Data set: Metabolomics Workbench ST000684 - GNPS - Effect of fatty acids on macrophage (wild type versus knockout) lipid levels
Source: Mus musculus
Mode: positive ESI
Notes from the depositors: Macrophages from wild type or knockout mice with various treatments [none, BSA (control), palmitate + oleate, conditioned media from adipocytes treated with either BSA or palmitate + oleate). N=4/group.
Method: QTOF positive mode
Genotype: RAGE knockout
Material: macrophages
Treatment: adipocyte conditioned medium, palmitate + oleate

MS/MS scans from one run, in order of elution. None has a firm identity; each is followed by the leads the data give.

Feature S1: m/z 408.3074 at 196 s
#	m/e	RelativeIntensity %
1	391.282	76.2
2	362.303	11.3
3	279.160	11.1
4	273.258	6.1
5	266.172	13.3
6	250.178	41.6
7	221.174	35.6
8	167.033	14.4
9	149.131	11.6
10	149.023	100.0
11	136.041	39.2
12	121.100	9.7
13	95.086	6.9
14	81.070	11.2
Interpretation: Likely formula C24H38O4 ([M+NH4]+, ion C24H42NO4+). This scan alone may not settle the call.
Candidates for C24H38O4 [M+NH4]+, with the chance of each: Bis(2-ethylhexyl) terephthalate, CCCCC(CC)COC(=O)c1ccc(C(=O)OCC(CC)CCCC)cc1 30%; bis(2-ethylhexyl) benzene-1,3-dicarboxylate, CCCCC(CC)COC(=O)c1cccc(C(=O)OCC(CC)CCCC)c1 7%; dioctyl benzene-1,4-dicarboxylate, CCCCCCCCOC(=O)c1ccc(C(=O)OCCCCCCCC)cc1 5%; bis(6-methylheptyl) benzene-1,3-dicarboxylate, CC(C)CCCCCOC(=O)c1cccc(C(=O)OCCCCCC(C)C)c1 3%; dioctyl benzene-1,3-dicarboxylate, CCCCCCCCOC(=O)c1cccc(C(=O)OCCCCCCCC)c1 3%; not listed 52%
Fragment ions: 81.070 C6H9+; 95.086 C7H11+; 121.100 C9H13+; 149.023 C8H5O3+; 149.131 C11H17+; 167.033 C8H7O4+; 221.174 C11H25O4+; 273.258 C20H33+; 279.160 C16H23O4+; 362.303 C23H40NO2+; 391.282 C24H39O4+

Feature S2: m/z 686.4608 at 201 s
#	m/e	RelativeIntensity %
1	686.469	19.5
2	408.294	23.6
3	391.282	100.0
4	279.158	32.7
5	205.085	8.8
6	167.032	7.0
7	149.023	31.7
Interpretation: Ion formula probably C40H64NO8+. Another ion of the same compound would help confirm this.
Fragment ions: 149.023 C8H5O3+; 167.032 C8H7O4+; 205.085 C12H13O3+; 279.158 C16H23O4+; 391.282 C24H39O4+; 408.294 C20H42NO7+

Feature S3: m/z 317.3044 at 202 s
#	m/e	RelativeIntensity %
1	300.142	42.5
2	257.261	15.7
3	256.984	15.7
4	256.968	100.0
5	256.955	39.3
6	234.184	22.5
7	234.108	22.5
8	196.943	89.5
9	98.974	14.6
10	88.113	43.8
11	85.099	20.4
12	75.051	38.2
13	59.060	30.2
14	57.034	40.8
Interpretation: The ion is C19H41O3+. This scan alone may not settle the call.

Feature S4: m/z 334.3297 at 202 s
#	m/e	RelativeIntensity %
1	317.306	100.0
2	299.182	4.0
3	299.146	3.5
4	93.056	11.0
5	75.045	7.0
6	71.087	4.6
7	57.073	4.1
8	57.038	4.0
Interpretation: Ion formula probably C19H44NO3+. Another ion of the same compound would help confirm this.
Fragment ions: 317.306 C19H41O3+

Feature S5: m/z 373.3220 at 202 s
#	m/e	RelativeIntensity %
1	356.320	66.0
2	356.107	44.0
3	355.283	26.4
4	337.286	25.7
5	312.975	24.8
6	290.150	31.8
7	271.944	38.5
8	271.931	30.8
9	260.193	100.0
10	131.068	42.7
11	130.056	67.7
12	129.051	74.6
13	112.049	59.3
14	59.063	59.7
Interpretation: Ion formula probably C22H43O4+. What was isolated is the M+2 isotope of that ion.

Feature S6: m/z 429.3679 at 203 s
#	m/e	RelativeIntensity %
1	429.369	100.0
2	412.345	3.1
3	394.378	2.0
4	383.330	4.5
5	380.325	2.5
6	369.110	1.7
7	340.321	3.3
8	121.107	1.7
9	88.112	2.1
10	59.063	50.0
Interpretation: The ion is C24H49N2O4+. Another ion of the same compound would help confirm this.

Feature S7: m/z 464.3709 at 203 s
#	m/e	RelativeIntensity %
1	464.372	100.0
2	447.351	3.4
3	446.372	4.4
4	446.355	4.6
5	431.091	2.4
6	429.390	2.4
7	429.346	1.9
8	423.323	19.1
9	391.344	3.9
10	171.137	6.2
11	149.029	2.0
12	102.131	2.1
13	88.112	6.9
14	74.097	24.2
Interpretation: Ion formula probably C28H50NO4+. This scan alone may not settle the call.
Fragment ions: 74.097 C4H12N+; 88.112 C5H14N+; 171.137 C10H19O2+; 391.344 C25H45NO2+•; 464.372 C28H50NO4+ precursor

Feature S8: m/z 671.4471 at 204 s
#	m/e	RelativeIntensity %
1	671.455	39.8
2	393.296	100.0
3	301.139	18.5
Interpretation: Likely formula C38H64O8 ([M+Na]+, ion C38H64NaO8+).
Fragment ions: 301.139 C16H22NaO4+; 671.455 C38H64NaO8+ precursor

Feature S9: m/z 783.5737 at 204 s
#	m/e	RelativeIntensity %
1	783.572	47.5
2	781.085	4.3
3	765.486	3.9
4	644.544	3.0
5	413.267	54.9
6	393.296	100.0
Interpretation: Likely formula C46H80O8 ([M+Na]+, ion C46H80NaO8+).
Fragment ions: 393.296 C22H42NaO4+; 783.572 C46H80NaO8+ precursor

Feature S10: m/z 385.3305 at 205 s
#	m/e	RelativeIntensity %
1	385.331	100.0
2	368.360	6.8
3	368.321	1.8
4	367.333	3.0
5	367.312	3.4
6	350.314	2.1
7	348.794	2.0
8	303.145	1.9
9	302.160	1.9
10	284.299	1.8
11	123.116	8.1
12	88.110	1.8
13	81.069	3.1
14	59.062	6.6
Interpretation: Ion formula probably C23H45O4+.

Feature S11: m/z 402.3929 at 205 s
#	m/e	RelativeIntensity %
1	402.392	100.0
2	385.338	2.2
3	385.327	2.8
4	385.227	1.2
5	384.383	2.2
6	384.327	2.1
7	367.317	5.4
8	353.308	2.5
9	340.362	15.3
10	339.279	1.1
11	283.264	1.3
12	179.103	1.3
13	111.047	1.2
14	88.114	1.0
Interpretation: The ion is C24H52NO3+. This scan alone may not settle the call.

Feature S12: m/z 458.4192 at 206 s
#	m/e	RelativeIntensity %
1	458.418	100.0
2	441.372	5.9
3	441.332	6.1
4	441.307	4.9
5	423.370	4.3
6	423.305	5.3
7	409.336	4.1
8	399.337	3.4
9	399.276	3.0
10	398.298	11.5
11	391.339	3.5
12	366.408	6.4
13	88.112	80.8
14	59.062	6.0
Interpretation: Ion formula probably C27H56NO4+. This scan alone may not settle the call.
Fragment ions: 88.112 C5H14N+; 366.408 C25H52N+; 458.418 C27H56NO4+ precursor

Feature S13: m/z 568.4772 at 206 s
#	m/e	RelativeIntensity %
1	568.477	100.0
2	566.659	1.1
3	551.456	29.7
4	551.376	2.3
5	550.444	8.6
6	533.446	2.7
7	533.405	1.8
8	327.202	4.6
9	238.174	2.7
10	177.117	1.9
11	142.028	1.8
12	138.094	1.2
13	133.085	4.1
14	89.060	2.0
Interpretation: The ion is C30H66NO8+. This scan alone may not settle the call.

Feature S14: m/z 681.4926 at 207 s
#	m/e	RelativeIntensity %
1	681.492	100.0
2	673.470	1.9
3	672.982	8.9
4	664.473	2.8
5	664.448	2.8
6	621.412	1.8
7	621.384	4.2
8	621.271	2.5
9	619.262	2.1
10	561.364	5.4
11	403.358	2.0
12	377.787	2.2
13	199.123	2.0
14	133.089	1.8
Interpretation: No formula scored well. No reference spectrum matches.

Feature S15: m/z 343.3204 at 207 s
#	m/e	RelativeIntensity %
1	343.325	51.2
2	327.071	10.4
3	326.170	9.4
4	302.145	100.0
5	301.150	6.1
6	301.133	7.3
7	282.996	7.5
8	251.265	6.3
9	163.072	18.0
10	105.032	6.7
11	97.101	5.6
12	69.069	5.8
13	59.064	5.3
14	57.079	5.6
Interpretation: By mass alone: 97.101 C7H13+, 69.069 C5H9+. No formula scored well. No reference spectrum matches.

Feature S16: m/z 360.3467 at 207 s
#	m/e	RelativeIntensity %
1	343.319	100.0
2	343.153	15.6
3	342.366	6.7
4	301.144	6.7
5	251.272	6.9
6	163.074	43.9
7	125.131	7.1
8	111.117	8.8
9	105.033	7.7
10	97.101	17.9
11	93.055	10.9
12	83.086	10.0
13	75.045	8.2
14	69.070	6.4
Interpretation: A weak lead: MG O-18:1, C21H42O3, [M+NH4]+.
Fragment ions: 69.070 C5H9+; 75.045 C3H7O2+; 83.086 C6H11+; 93.055 C3H9O3+; 97.101 C7H13+; 111.117 C8H15+; 125.131 C9H17+; 251.272 C18H35+; 343.319 C21H43O3+

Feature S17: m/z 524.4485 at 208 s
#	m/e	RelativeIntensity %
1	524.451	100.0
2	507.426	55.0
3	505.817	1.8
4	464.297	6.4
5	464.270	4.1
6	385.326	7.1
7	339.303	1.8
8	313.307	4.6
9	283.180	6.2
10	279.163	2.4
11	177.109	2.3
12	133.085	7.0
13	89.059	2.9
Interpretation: [M+NH4]+ of C28H58O7; a weak lead is CCCCCCCCCCCCCCCCOCCOCCOCCOCCOCCOCCO or something close to it. This scan alone may not settle the call.
Candidates for C28H58O7 [M+NH4]+, with the chance of each: CCCCCCCCCCCCCCCCOCCOCCOCCOCCOCCOCCO 50%; not listed 50%
Fragment ions: 507.426 C28H59O7+; 524.451 C28H62NO7+ precursor

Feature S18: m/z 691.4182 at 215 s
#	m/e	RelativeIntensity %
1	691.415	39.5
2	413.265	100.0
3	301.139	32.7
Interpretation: Ion formula probably C40H60NaO8+. This scan alone may not settle the call.
Fragment ions: 301.139 C16H22NaO4+; 691.415 C40H60NaO8+ precursor

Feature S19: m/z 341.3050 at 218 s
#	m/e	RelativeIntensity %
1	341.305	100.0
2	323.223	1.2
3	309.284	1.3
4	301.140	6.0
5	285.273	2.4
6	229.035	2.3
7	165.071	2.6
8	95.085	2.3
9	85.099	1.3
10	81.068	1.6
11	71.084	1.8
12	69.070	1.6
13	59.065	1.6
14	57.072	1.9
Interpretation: The ion is C21H41O3+.

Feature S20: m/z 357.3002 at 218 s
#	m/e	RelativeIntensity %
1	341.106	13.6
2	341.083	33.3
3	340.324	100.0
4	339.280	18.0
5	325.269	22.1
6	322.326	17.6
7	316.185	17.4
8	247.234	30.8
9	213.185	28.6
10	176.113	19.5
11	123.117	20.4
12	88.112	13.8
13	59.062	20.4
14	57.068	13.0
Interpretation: By mass alone: 123.117 C9H15+, 88.112 C5H14N+. No formula scored well. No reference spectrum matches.

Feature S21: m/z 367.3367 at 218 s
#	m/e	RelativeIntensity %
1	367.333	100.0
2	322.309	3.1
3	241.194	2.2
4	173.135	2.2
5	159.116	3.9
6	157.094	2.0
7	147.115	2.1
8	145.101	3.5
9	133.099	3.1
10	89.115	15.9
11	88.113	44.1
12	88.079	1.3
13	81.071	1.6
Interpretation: By mass alone: 159.116 C12H15+, 145.101 C11H13+, 88.113 C5H14N+. No formula scored well. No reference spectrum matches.

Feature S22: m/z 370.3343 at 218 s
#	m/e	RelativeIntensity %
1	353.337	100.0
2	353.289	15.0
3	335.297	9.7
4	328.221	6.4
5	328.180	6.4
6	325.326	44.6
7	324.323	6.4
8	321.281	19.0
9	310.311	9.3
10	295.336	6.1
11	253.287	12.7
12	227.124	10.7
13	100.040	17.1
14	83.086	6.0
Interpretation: By mass alone: 83.086 C6H11+. No formula scored well. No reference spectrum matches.

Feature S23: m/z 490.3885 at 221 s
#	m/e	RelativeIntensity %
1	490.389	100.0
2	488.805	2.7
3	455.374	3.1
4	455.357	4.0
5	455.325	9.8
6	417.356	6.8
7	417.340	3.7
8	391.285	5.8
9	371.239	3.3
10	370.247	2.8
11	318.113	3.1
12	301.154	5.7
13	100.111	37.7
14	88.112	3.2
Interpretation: Ion formula probably C30H52NO4+.
Candidates for C30H48O4 [M+NH4]+, with the chance of each: Hederagenin, CC1(C)CCC2(C(=O)O)CCC3(C)C(=CCC4C5(C)CCC(O)C(C)(CO)C5CCC43C)C2C1 19%; not listed 81%
Fragment ions: 88.112 C5H14N+; 100.111 C6H14N+; 417.356 C27H47NO2+•; 490.389 C30H52NO4+ precursor

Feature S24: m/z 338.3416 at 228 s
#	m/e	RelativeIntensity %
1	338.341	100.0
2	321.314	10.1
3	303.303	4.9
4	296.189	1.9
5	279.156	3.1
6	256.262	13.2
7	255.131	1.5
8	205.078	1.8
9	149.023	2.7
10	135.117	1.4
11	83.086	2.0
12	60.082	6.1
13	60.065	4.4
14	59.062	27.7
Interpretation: The ion is C22H44NO+.

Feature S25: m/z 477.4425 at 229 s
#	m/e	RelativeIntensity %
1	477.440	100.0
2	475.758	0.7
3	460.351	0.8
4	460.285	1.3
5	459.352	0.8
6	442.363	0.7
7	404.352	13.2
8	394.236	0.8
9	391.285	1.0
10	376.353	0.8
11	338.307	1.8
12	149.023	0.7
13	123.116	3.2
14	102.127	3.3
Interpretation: By mass alone: 123.116 C9H15+, 102.127 C6H16N+. Candidate ion formulas, none certain: C30H57N2O2+ 0.18. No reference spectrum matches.

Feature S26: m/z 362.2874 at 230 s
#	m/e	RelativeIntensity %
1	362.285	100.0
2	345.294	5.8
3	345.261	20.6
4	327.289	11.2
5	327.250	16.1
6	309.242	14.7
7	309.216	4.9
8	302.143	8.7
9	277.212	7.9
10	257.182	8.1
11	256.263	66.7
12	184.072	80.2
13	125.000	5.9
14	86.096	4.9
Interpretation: Neutral losses: NH3 to 345.261, H2O + NH3 to 327.250. By mass alone: 86.096 C5H12N+. No formula scored well. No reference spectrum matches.

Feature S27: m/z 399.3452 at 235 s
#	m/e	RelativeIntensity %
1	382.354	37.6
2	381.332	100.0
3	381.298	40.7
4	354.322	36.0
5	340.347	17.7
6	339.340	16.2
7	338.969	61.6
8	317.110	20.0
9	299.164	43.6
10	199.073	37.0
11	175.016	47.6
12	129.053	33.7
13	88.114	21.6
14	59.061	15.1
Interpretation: Ion formula probably C24H47O4+.

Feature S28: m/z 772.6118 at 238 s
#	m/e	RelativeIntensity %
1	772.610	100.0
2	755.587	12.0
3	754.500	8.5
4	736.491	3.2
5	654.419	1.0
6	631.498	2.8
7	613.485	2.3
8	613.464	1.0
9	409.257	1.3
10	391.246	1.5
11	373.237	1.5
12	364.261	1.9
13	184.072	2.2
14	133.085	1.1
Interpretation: [M+NH4]+ of C40H82O12; a weak lead is CCCCCCCCCCCCCCCCCCOCCOCCOCCOCCOCCOCCOCCOCCOCCOCCOCCO or something close to it.
Candidates for C40H82O12 [M+NH4]+, with the chance of each: CCCCCCCCCCCCCCCCCCOCCOCCOCCOCCOCCOCCOCCOCCOCCOCCOCCO 60%; not listed 40%
Fragment ions: 133.085 C6H13O3+; 184.072 C9H12O4+•; 364.261 C25H34NO+; 373.237 C23H33O4+; 391.246 C23H35O5+; 409.257 C23H37O6+; 755.587 C40H83O12+; 772.610 C40H86NO12+ precursor

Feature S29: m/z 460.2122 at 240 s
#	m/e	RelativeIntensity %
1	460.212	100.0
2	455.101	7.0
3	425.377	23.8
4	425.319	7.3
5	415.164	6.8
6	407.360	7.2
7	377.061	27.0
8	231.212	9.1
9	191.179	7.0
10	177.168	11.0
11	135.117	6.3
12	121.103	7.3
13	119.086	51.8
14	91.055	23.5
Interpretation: By mass alone: 135.117 C10H15+, 119.086 C9H11+, 91.055 C7H7+. Often a marker: 91.055 (benzyl or tropylium); isomers are possible. No formula scored well. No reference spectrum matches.
